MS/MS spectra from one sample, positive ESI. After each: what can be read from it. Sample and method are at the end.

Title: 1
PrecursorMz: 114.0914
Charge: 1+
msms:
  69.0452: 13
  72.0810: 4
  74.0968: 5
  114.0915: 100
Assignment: Ion C6H12NO+, likely [M+H]+ of C6H11NO; structure open. It comes off at 792 s.

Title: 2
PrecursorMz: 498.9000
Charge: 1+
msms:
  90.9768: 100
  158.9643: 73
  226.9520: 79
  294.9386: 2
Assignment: Probably not a sample metabolite as such: salt cluster ion, C7H3O10F6Na6+. It comes off at 759 s.

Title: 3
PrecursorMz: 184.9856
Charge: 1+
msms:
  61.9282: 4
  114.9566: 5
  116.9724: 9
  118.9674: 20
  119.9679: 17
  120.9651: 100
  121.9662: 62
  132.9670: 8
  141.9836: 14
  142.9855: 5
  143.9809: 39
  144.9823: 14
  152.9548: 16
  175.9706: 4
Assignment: Likely inorganic or metal-containing ion. It comes off at 713 s.

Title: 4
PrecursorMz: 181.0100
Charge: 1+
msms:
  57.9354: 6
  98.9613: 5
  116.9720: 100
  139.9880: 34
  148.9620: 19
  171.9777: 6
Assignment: Likely inorganic or metal-containing ion. It comes off at 732 s.

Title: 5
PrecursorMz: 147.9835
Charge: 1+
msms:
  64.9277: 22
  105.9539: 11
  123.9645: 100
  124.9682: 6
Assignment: Likely inorganic or metal-containing ion. It comes off at 726 s.

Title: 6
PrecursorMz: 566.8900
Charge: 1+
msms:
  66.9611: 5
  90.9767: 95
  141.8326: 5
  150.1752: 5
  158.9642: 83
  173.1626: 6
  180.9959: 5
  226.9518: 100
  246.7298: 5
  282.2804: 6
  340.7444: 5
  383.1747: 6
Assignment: Likely inorganic or metal-containing ion. It comes off at 711 s.

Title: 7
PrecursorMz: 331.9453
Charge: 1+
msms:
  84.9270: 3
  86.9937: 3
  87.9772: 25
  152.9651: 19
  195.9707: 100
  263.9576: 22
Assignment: Likely inorganic or metal-containing ion. It comes off at 735 s.

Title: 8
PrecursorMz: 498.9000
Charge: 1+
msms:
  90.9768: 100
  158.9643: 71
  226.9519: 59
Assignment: Probably not a sample metabolite as such: salt cluster ion, C7H3O10F6Na6+. It comes off at 790 s.

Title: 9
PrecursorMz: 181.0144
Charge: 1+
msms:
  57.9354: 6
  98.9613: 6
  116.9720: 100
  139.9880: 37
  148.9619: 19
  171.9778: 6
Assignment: Likely inorganic or metal-containing ion. It comes off at 792 s.

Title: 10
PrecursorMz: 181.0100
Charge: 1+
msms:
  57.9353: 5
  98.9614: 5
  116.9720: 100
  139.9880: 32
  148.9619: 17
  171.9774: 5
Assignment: Likely inorganic or metal-containing ion. It comes off at 762 s.

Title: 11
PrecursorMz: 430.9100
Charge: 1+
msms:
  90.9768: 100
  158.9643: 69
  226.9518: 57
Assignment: Likely inorganic or metal-containing ion. It comes off at 728 s.

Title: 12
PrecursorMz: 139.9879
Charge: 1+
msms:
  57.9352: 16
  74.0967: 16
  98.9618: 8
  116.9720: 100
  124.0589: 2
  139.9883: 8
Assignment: Likely inorganic or metal-containing ion. It comes off at 728 s.

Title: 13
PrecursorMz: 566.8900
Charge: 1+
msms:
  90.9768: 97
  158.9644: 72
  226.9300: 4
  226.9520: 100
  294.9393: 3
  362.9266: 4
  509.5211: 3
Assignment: Likely inorganic or metal-containing ion. It comes off at 771 s.

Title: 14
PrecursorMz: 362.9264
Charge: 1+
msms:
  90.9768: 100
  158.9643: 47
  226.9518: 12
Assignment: Probably not a sample metabolite as such: salt cluster ion, C5H5O10Na6+. It comes off at 786 s.

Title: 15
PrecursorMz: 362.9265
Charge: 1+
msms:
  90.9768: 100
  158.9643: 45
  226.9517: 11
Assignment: Probably not a sample metabolite as such: salt cluster ion, C5H5O10Na6+. It comes off at 756 s.

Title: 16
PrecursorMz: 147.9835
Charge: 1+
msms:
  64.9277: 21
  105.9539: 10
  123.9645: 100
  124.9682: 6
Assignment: Likely inorganic or metal-containing ion. It comes off at 787 s.

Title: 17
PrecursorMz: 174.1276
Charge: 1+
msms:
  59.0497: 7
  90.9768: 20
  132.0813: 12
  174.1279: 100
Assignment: Ion formula C12H16N+; adduct and structure open. It comes off at 716 s.

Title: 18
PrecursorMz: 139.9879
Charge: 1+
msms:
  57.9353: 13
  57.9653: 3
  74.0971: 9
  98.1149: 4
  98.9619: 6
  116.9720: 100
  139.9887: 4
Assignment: Likely inorganic or metal-containing ion. This scan alone may not settle the call. It comes off at 758 s.

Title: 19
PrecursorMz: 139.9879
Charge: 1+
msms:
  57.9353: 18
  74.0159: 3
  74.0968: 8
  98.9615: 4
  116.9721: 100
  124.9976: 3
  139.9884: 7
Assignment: Likely inorganic or metal-containing ion. This scan alone may not settle the call. It comes off at 788 s.

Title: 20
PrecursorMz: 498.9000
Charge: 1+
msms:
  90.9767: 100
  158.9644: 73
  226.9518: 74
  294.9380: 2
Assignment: Probably not a sample metabolite as such: salt cluster ion, C7H3O10F6Na6+. It comes off at 729 s.

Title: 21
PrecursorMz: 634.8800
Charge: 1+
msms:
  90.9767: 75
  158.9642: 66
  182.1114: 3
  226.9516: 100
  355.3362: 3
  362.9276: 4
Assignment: Likely inorganic or metal-containing ion. It comes off at 766 s.

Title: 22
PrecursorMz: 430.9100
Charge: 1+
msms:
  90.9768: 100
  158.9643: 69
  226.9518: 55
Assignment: Likely inorganic or metal-containing ion. It comes off at 788 s.

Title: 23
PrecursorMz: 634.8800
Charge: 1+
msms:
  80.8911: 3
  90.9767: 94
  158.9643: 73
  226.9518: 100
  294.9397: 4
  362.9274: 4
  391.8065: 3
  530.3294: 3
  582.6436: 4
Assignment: Likely inorganic or metal-containing ion. It comes off at 736 s.

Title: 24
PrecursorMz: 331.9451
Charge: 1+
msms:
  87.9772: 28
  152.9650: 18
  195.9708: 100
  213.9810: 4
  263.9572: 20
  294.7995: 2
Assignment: Likely inorganic or metal-containing ion. It comes off at 765 s.

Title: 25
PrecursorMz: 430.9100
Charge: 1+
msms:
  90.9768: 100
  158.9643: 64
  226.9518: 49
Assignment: Likely inorganic or metal-containing ion. It comes off at 758 s.

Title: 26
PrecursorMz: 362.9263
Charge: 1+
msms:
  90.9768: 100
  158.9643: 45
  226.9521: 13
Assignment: Probably not a sample metabolite as such: salt cluster ion, C5H5O10Na6+. It comes off at 725 s.

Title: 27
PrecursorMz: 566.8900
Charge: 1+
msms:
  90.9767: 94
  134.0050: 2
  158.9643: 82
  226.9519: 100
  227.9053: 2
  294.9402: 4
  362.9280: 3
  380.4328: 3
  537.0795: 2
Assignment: Likely inorganic or metal-containing ion. It comes off at 741 s.

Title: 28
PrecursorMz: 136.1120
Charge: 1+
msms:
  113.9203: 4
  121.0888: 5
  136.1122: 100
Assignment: Ion formula probably C9H14N+. This scan alone may not settle the call. It comes off at 736 s.
Peaks: 121.0888 C8H11N+•; 136.1122 C9H14N+ precursor

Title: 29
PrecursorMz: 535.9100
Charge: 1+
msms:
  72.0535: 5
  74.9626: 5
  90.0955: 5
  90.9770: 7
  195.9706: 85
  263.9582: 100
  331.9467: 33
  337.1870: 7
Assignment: Likely inorganic or metal-containing ion. It comes off at 771 s.

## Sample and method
Mass spectrometer: Q Exactive
Run details: run type: blank
Dataset: ONR Primary - Rat - fecal
